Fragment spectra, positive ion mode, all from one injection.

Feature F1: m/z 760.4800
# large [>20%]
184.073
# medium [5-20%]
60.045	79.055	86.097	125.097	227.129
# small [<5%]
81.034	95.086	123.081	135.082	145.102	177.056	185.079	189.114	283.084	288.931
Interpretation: Small ions: 125.097 C8H13O+, 86.097 C5H12N+, 79.055 C6H7+, 60.045 C2H6NO+. No formula scored well. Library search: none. Retention 4.5 min.

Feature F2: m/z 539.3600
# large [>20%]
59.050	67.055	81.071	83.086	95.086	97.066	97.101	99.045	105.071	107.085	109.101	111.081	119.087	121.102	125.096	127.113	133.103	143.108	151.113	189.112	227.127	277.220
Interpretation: Best ion formula, uncertain: C30H51O8+. (p = 0.88). Retention 4.5 min.
Assigned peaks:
59.050 = C3H7O+
67.055 = C5H7+
81.071 = C6H9+
83.086 = C6H11+
95.086 = C7H11+
97.066 = C6H9O+
97.101 = C7H13+
99.045 = C5H7O2+
105.071 = C8H9+
107.085 = C8H11+
109.101 = C8H13+
111.081 = C7H11O+
121.102 = C9H13+
125.096 = C8H13O+
189.112 = C9H17O4+
227.127 = C12H19O4+

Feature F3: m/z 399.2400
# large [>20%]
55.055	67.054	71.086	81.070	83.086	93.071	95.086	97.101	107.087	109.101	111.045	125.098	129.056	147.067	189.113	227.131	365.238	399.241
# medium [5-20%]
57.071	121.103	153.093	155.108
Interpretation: Likely formula C21H34O7 ([M+H]+, ion C21H35O7+). (p = 0.84). Retention 4.5 min.
Assigned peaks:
55.055 = C4H7+
57.071 = C4H9+
67.054 = C5H7+
71.086 = C5H11+
81.070 = C6H9+
83.086 = C6H11+
93.071 = C7H9+
95.086 = C7H11+
97.101 = C7H13+
107.087 = C8H11+
109.101 = C8H13+
111.045 = C6H7O2+
121.103 = C9H13+
129.056 = C6H9O3+
189.113 = C9H17O4+
399.241 = C21H35O7+ precursor

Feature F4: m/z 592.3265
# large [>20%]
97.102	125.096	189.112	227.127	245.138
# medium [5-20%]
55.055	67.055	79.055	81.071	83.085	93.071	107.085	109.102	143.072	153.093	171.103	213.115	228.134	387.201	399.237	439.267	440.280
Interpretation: Best ion formula, uncertain: C28H50NO12+. Retention 4.5 min.
Assigned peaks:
55.055 = C4H7+
67.055 = C5H7+
79.055 = C6H7+
81.071 = C6H9+
83.085 = C6H11+
93.071 = C7H9+
97.102 = C7H13+
107.085 = C8H11+
109.102 = C8H13+
125.096 = C8H13O+
189.112 = C9H17O4+
227.127 = C12H19O4+
245.138 = C12H21O5+
387.201 = C19H31O8+
399.237 = C21H35O7+
439.267 = C24H39O7+
440.280 = C27H38NO4+

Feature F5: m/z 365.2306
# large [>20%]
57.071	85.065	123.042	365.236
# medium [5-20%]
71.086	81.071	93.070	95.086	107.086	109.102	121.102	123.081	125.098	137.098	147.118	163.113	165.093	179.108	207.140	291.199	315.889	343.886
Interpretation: Small ions: 163.113 C11H15O+, 147.118 C11H15+, 121.102 C9H13+, 109.102 C8H13+, 107.086 C8H11+, 95.086 C7H11+, 93.070 C7H9+, 81.071 C6H9+, 71.086 C5H11+, 57.071 C4H9+. No formula scored well. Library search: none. Retention 4.5 min.

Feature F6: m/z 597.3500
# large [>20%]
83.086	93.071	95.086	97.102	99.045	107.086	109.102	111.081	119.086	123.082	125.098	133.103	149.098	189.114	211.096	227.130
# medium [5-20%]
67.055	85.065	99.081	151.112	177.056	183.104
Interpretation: Small ions: 123.082 C8H11O+, 119.086 C9H11+, 109.102 C8H13+, 107.086 C8H11+, 97.102 C7H13+, 95.086 C7H11+, 93.071 C7H9+, 83.086 C6H11+, 67.055 C5H7+. No formula scored well. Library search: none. Retention 4.5 min.

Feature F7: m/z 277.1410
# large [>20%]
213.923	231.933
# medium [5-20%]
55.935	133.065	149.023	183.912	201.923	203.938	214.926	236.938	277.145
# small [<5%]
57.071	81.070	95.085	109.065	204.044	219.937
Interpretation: The ion is C14H22NaO4+. This ion alone may not settle the call. Some main peaks are unassigned, so the spectrum may be mixed. Retention 4.5 min.

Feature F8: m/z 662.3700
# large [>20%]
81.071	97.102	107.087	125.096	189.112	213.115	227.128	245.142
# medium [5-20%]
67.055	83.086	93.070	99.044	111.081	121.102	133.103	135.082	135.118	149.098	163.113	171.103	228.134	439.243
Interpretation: Best ion formula, uncertain: C32H56NO13+. This scan alone may not settle the call. (p = 0.75). Retention 4.5 min.
Assigned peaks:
67.055 = C5H7+
81.071 = C6H9+
83.086 = C6H11+
93.070 = C7H9+
97.102 = C7H13+
99.044 = C5H7O2+
107.087 = C8H11+
111.081 = C7H11O+
121.102 = C9H13+
125.096 = C8H13O+
135.082 = C9H11O+
135.118 = C10H15+
171.103 = C9H15O3+
189.112 = C9H17O4+
227.128 = C12H19O4+

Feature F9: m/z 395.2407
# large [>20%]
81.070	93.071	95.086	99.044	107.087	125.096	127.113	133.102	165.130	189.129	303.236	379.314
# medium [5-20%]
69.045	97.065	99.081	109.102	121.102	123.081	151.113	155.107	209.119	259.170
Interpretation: Small ions: 155.107 C9H15O2+, 133.102 C10H13+, 123.081 C8H11O+, 121.102 C9H13+, 109.102 C8H13+, 107.087 C8H11+, 95.086 C7H11+, 93.071 C7H9+, 81.070 C6H9+, 69.045 C3H5N2+. No formula scored well. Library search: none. Retention 4.5 min.

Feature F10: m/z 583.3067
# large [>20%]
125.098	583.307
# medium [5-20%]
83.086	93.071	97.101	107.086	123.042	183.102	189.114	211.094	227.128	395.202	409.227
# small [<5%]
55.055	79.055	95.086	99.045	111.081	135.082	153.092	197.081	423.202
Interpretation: Best ion formula, uncertain: C28H48NaO11+. (p = 0.57). Retention 4.6 min.
Assigned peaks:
55.055 = C4H7+
79.055 = C6H7+
83.086 = C6H11+
93.071 = C7H9+
95.086 = C7H11+
97.101 = C7H13+
99.045 = C5H7O2+
107.086 = C8H11+
111.081 = C7H11O+
123.042 = C5H8NaO2+
183.102 = C10H15O3+
197.081 = C10H13O4+
211.094 = C9H16NaO4+
227.128 = C12H19O4+
395.202 = C19H32NaO7+
583.307 = C28H48NaO11+ precursor

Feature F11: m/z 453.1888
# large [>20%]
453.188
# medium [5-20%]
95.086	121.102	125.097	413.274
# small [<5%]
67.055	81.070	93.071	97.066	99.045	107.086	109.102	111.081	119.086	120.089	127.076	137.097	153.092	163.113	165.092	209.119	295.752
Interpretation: The ion is C24H30NaO7+. This ion alone may not settle the call. (p = 0.93). Retention 4.6 min.
Assigned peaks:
67.055 = C5H7+
81.070 = C6H9+
93.071 = C7H9+
95.086 = C7H11+
97.066 = C6H9O+
99.045 = C5H7O2+
107.086 = C8H11+
109.102 = C8H13+
111.081 = C7H11O+
119.086 = C9H11+
121.102 = C9H13+
125.097 = C8H13O+
127.076 = C7H11O2+
153.092 = C9H13O2+
163.113 = C11H15O+
165.092 = C10H13O2+
453.188 = C24H30NaO7+ precursor

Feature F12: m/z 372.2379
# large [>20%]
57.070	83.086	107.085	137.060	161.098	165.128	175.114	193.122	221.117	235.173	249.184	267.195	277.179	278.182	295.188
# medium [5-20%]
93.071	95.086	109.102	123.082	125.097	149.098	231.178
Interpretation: Likely formula C19H30O6 ([M+NH4]+, ion C19H34NO6+). This scan alone may not settle the call. (p = 0.90). Retention 4.6 min.
Assigned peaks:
57.070 = C4H9+
83.086 = C6H11+
93.071 = C7H9+
95.086 = C7H11+
107.085 = C8H11+
109.102 = C8H13+
123.082 = C8H11O+
125.097 = C8H13O+
137.060 = C8H9O2+
165.128 = C11H17O+
193.122 = C12H17O2+
249.184 = C16H25O2+
267.195 = C16H27O3+
277.179 = C17H25O3+ (C2H9NO3 lost)
295.188 = C17H27O4+ (C2H7NO2 lost)

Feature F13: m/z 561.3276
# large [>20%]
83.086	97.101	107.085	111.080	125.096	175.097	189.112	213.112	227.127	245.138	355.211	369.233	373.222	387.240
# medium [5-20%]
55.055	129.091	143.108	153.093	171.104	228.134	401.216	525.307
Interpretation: Best ion formula, uncertain: C28H49O11+. Retention 4.6 min.
Assigned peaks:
55.055 = C4H7+
83.086 = C6H11+
97.101 = C7H13+
107.085 = C8H11+
111.080 = C7H11O+
125.096 = C8H13O+
129.091 = C7H13O2+
175.097 = C8H15O4+
189.112 = C9H17O4+
213.112 = C11H17O4+
227.127 = C12H19O4+
245.138 = C12H21O5+
355.211 = C19H31O6+
373.222 = C19H33O7+
387.240 = C20H35O7+
401.216 = C20H33O8+
525.307 = C28H45O9+ (2 H2O lost)

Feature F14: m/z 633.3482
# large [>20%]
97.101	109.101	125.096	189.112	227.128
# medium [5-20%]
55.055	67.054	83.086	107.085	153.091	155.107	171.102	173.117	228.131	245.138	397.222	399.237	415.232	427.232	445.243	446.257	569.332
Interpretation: Best ion formula, uncertain: C31H53O13+. This ion alone may not settle the call. (p = 0.62). Retention 4.6 min.
Assigned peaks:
55.055 = C4H7+
67.054 = C5H7+
83.086 = C6H11+
97.101 = C7H13+
107.085 = C8H11+
109.101 = C8H13+
125.096 = C8H13O+
153.091 = C9H13O2+
155.107 = C9H15O2+
171.102 = C9H15O3+
173.117 = C9H17O3+
189.112 = C9H17O4+
227.128 = C12H19O4+
245.138 = C12H21O5+
397.222 = C21H33O7+
399.237 = C21H35O7+
415.232 = C21H35O8+
427.232 = C22H35O8+
445.243 = C22H37O9+
569.332 = C30H49O10+ (CH2O2 + H2O lost)

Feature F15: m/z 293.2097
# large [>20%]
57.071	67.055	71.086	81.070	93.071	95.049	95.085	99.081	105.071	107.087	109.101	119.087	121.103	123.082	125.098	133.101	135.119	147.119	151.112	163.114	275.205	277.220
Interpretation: Small ions: 133.101 C10H13+, 109.101 C8H13+, 107.087 C8H11+, 105.071 C8H9+, 99.081 C6H11O+, 95.085 C7H11+, 93.071 C7H9+, 81.070 C6H9+, 71.086 C5H11+, 67.055 C5H7+, 57.071 C4H9+. No formula scored well. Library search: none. Retention 4.6 min.

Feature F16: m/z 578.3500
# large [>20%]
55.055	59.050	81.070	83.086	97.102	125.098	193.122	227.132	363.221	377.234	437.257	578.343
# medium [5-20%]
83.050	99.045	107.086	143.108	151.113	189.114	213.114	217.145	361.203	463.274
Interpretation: The ion is C28H52NO11+. This scan alone may not settle the call. (p = 0.94). Retention 4.6 min.
Assigned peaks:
55.055 = C4H7+
59.050 = C3H7O+
81.070 = C6H9+
83.050 = C5H7O+
83.086 = C6H11+
97.102 = C7H13+
99.045 = C5H7O2+
107.086 = C8H11+
193.122 = C12H17O2+
217.145 = C11H21O4+

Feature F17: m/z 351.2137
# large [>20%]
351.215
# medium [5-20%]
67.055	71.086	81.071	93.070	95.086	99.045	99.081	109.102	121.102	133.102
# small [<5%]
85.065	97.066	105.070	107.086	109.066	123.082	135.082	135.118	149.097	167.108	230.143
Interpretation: Best ion formula, uncertain: C20H31O5+. (p = 0.68). Retention 4.6 min.
Assigned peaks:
67.055 = C5H7+
71.086 = C5H11+
81.071 = C6H9+
85.065 = C5H9O+
93.070 = C7H9+
95.086 = C7H11+
97.066 = C6H9O+
99.045 = C5H7O2+
99.081 = C6H11O+
105.070 = C8H9+
107.086 = C8H11+
109.066 = C7H9O+
109.102 = C8H13+
121.102 = C9H13+
123.082 = C8H11O+
133.102 = C10H13+
135.082 = C9H11O+
135.118 = C10H15+
149.097 = C10H13O+
167.108 = C10H15O2+
351.215 = C20H31O5+ precursor

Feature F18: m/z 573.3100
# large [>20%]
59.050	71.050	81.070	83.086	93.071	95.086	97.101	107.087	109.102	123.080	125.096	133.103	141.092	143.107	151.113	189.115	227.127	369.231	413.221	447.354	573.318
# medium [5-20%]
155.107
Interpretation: Small ions: 155.107 C9H15O2+, 141.092 C8H13O2+, 109.102 C8H13+, 107.087 C8H11+, 97.101 C7H13+, 95.086 C7H11+, 93.071 C7H9+, 83.086 C6H11+, 81.070 C6H9+, 71.050 C4H7O+, 59.050 C3H7O+. No formula scored well. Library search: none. Retention 4.6 min.

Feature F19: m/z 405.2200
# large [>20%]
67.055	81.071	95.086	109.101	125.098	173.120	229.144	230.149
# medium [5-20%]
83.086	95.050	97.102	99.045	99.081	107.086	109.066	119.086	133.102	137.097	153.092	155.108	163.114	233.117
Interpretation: Small ions: 155.108 C9H15O2+, 137.097 C9H13O+, 133.102 C10H13+, 119.086 C9H11+, 109.101 C8H13+, 109.066 C7H9O+, 107.086 C8H11+, 99.081 C6H11O+, 99.045 C5H7O2+, 97.102 C7H13+, 95.086 C7H11+, 83.086 C6H11+, 81.071 C6H9+, 67.055 C5H7+. No formula scored well. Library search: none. Retention 4.6 min.

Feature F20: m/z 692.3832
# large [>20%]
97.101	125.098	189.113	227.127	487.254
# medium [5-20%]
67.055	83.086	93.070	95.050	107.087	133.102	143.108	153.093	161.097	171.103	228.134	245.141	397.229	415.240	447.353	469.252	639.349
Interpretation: Likely formula C33H54O14 ([M+NH4]+, ion C33H58NO14+). This scan alone may not settle the call. (p = 0.77). Retention 4.6 min.
Assigned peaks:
67.055 = C5H7+
83.086 = C6H11+
93.070 = C7H9+
95.050 = C6H7O+
97.101 = C7H13+
107.087 = C8H11+
133.102 = C10H13+
161.097 = C11H13O+
189.113 = C9H17O4+
227.127 = C12H19O4+
487.254 = C24H39O10+

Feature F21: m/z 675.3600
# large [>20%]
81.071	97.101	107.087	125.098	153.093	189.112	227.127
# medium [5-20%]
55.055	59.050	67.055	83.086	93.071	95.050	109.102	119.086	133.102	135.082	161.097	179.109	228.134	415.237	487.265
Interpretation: Best ion formula, uncertain: C33H55O14+. This ion alone may not settle the call. (p = 0.68). Retention 4.6 min.
Assigned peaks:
55.055 = C4H7+
59.050 = C3H7O+
67.055 = C5H7+
81.071 = C6H9+
83.086 = C6H11+
93.071 = C7H9+
95.050 = C6H7O+
97.101 = C7H13+
107.087 = C8H11+
109.102 = C8H13+
119.086 = C9H11+
133.102 = C10H13+
161.097 = C11H13O+
189.112 = C9H17O4+
227.127 = C12H19O4+

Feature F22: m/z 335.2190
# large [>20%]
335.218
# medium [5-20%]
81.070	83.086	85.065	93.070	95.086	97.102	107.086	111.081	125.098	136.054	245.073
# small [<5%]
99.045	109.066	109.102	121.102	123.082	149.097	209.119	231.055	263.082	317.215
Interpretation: Best ion formula, uncertain: C20H31O4+. This scan alone may not settle the call. (p = 0.87). Retention 4.6 min.
Assigned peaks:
81.070 = C6H9+
83.086 = C6H11+
85.065 = C5H9O+
93.070 = C7H9+
95.086 = C7H11+
97.102 = C7H13+
99.045 = C5H7O2+
107.086 = C8H11+
109.066 = C7H9O+
109.102 = C8H13+
111.081 = C7H11O+
121.102 = C9H13+
123.082 = C8H11O+
149.097 = C10H13O+
209.119 = C12H17O3+
335.218 = C20H31O4+ precursor

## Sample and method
Species: Homo sapiens
Acquired on: Q Exactive
Study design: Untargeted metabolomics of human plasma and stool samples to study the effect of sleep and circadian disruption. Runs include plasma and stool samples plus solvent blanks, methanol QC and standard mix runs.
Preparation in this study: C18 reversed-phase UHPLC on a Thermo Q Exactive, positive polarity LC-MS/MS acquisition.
Material: feces
Method: C18 RP-UHPLC, positive mode, Q Exactive
Study: ONR HumanStudy
Keywords: Sleep
Repository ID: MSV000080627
